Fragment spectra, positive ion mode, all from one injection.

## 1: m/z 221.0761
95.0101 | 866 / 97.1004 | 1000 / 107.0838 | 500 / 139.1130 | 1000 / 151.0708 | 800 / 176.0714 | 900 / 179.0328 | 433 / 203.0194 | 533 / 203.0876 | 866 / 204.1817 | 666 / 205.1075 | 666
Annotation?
Tentative composition C10H14NaO4+. Another ion of the same compound would help confirm this. Observed at 134 s.

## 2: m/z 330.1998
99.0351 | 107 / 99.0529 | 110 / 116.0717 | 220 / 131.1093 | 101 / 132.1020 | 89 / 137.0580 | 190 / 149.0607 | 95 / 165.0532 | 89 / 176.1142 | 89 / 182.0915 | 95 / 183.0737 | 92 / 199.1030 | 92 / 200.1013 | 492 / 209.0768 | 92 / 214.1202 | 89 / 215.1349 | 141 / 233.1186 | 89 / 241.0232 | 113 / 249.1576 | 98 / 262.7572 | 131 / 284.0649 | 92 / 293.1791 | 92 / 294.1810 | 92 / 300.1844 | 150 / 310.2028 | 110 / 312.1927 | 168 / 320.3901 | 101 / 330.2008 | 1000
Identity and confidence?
Mass differences fit 2 H2O to 294.1810. Fragments with one fitting formula: 116.0717 C5H10NO2+. No formula scored well. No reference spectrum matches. Observed at 135 s.

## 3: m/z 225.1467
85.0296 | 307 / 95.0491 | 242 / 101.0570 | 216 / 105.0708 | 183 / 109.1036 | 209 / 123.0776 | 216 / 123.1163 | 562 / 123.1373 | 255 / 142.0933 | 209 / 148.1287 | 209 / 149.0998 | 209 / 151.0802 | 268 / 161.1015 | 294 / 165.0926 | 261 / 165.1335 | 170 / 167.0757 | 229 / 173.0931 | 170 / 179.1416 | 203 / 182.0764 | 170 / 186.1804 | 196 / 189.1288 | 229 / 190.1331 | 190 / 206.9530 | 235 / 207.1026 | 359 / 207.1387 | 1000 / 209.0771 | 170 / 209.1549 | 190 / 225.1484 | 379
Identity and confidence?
Tentative composition C13H21O3+. Observed at 142 s.

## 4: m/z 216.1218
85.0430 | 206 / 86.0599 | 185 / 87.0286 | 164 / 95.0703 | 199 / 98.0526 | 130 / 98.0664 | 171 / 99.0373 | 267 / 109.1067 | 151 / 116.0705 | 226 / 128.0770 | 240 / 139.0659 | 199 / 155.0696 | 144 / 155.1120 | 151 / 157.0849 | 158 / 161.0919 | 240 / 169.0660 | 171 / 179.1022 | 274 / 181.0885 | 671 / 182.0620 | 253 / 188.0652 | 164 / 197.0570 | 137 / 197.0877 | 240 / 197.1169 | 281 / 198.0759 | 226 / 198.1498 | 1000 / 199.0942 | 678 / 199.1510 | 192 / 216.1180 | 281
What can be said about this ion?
Tentative composition C10H18NO4+. A better scan would help confirm this. Some main peaks are unassigned, so the spectrum may be mixed. Observed at 135 s.

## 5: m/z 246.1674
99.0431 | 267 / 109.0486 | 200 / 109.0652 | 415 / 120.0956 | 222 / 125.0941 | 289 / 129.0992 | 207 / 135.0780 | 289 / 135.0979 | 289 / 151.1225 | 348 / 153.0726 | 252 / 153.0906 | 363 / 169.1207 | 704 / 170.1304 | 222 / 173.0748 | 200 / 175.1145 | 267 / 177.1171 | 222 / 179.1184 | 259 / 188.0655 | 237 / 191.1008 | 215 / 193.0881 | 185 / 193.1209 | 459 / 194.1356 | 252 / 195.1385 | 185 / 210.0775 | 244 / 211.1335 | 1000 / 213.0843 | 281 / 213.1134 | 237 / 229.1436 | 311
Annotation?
The ion is C12H24NO4+. A better scan would help confirm this. Some main peaks are unassigned, so the spectrum may be mixed. Observed at 140 s.

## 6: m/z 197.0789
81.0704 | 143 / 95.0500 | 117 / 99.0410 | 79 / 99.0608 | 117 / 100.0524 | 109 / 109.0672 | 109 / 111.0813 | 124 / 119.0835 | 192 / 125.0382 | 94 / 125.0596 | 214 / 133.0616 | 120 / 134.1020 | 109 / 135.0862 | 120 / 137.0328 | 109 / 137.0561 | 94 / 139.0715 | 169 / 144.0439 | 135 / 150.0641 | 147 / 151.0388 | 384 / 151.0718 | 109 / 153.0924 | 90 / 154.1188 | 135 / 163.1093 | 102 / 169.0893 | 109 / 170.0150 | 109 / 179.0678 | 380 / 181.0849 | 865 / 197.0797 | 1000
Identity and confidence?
The ion is C10H13O4+. A better scan would help confirm this. Observed at 135 s.

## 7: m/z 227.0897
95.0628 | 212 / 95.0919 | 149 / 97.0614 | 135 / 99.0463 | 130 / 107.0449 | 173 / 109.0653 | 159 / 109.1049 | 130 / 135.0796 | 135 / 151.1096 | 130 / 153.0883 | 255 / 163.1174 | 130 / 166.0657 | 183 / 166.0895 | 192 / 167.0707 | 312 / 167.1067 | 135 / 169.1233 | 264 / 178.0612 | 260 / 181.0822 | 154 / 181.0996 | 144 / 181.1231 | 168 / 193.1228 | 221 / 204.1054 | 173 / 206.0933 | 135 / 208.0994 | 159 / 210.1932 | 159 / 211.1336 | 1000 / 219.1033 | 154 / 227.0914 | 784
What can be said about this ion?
Tentative composition C11H15O5+. A better scan would help confirm this. Some main peaks are unassigned, so the spectrum may be mixed. Observed at 138 s.

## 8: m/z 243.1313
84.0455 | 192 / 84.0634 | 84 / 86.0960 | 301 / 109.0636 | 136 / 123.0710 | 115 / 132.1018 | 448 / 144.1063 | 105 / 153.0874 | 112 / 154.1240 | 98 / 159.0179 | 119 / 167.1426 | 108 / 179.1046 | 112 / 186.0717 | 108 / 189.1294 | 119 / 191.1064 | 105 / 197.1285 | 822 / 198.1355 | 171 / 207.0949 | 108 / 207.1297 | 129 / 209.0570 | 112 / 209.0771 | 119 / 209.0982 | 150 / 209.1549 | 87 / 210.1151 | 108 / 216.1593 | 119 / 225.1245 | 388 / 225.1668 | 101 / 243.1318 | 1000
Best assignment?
Ion C11H19N2O4+, likely [M+H]+ of C11H18N2O4; structure open. A better scan would help confirm this. Observed at 142 s.
Ranked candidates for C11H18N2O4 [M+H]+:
Pyroglutamylleucine, CC(C)CC(NC(=O)C1CCC(=O)N1)C(=O)O: 0.30
PyroglutamylIsoleucine, CCC(C)C(NC(=O)C1CCC(=O)N1)C(=O)O: 0.07
none of these: 0.63
Peak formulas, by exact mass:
243.1318 C11H19N2O4+ (precursor)
225.1245 C11H17N2O3+ (loss of H2O)
197.1285 C10H17N2O2+ (loss of CH2O2)
179.1046 C6H15N2O4+ (loss of C5H4)
154.1240 C9H16NO+ (loss of C2H3NO3)
153.0874 C4H13N2O4+ (loss of C7H6)
132.1018 C6H14NO2+
109.0636 C7H9O+
86.0960 C5H12N+
84.0455 C4H6NO+

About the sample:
Source: Homo sapiens
MS platform: maXis
Clinical group: healthy
Material: skin swab, upper back
Time: Week 3
Method: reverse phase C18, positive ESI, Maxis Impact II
Study: Lululemon clothes study
MassIVE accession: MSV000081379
